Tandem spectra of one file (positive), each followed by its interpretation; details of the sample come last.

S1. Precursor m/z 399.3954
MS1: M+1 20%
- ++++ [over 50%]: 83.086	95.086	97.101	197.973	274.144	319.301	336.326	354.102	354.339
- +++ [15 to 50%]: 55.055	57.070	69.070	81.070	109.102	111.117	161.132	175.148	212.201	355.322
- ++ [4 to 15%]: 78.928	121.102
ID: Ion formula probably C24H51N2O2+. This ion alone may not settle the call. Eluted at 1.1 min. CE 30.
Annotated peaks: 336.326 C22H42NO+ (C2H9NO lost); 212.201 C13H26NO+; 175.148 C13H19+; 161.132 C12H17+; 121.102 C9H13+; 111.117 C8H15+; 109.102 C8H13+; 97.101 C7H13+; 95.086 C7H11+; 83.086 C6H11+; 81.070 C6H9+; 69.070 C5H9+; 57.070 C4H9+; 55.055 C4H7+

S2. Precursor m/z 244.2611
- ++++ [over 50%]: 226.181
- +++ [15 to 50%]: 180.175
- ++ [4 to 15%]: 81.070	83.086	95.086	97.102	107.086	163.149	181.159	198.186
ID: Unassigned. The spectrum may be mixed. Eluted at 1.4 min. CE 30.

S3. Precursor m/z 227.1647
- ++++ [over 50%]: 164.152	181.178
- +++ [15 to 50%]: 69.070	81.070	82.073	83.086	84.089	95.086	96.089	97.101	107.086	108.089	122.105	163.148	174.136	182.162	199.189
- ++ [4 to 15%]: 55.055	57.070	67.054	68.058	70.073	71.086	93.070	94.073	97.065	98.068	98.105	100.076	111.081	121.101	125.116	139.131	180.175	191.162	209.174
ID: Ion C13H23O3+, likely [M+H]+ of C13H22O3; structure open. The spectrum may be mixed. Eluted at 1.4 min. CE 30.

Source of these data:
Sample origin: Homo sapiens
MS platform: Thermo Q Exactive Plus Orbitrap
Time: time point 15
Method: HILIC, positive mode
Material: jejunum lumen supernatant
This injection: factor: Time point 15
Title: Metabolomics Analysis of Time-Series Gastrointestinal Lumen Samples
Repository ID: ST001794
